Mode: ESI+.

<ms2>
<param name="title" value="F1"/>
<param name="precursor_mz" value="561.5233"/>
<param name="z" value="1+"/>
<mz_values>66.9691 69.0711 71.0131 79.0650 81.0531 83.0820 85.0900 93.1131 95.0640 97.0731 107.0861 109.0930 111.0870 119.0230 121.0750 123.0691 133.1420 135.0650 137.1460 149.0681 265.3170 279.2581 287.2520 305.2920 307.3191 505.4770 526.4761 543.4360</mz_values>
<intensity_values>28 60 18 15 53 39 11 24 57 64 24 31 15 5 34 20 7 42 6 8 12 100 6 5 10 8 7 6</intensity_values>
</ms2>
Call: Formula: undetermined. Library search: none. Retention 28.2 min.

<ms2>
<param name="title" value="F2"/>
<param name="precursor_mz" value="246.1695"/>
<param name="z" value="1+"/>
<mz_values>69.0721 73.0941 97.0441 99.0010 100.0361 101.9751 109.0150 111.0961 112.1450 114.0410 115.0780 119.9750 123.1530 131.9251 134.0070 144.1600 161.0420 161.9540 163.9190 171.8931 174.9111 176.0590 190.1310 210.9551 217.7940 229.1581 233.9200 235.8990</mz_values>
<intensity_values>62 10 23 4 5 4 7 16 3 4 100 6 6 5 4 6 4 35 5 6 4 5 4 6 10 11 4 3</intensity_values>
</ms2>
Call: Tentative composition C12H24NO4+. A better scan would help confirm this. Much of the strong signal is not assigned to this ion. Retention 28.2 min.

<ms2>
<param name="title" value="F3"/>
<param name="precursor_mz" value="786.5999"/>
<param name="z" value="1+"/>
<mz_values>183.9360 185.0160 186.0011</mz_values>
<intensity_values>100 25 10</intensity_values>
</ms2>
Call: Tentative composition C44H85NO8P+. Much of the strong signal is not assigned to this ion. Retention 28.2 min.

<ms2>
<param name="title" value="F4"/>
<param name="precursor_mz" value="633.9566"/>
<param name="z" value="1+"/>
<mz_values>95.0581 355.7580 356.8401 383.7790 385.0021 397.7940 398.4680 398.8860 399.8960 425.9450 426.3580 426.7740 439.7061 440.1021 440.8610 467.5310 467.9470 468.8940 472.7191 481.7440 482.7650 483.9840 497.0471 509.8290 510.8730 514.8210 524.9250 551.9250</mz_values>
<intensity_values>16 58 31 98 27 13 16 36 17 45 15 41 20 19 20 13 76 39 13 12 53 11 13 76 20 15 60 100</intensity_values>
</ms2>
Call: Likely inorganic or metal-containing ion. Retention 28.2 min.

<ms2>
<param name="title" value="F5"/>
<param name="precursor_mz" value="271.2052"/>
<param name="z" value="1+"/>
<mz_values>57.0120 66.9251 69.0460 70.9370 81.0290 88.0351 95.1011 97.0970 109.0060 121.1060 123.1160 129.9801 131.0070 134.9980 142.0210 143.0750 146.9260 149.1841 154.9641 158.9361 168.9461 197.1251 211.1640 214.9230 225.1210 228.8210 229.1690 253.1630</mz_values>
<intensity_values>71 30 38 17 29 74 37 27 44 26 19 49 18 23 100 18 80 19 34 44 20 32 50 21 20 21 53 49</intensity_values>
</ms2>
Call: Formula: undetermined. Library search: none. Retention 28.2 min.

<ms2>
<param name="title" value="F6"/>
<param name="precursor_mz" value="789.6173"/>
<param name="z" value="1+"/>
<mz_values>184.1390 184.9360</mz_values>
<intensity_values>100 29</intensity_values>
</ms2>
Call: Tentative composition C44H87NO8P+. The selected precursor is its M+1 isotope peak. Retention 28.2 min.

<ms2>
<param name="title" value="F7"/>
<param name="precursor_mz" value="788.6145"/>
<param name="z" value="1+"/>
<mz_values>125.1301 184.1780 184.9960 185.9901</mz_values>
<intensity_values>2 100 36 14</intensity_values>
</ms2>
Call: Tentative composition C44H87NO8P+. A better scan would help confirm this. Much of the strong signal is not assigned to this ion. Retention 28.3 min.

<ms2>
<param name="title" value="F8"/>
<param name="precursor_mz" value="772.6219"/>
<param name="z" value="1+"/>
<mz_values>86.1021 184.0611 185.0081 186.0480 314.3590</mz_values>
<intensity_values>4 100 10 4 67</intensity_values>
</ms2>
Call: Tentative composition C44H87NO7P+. Retention 28.3 min.

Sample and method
Organism or sample type: Homo sapiens
Acquired on: Orbitrap Eclipse
Sample: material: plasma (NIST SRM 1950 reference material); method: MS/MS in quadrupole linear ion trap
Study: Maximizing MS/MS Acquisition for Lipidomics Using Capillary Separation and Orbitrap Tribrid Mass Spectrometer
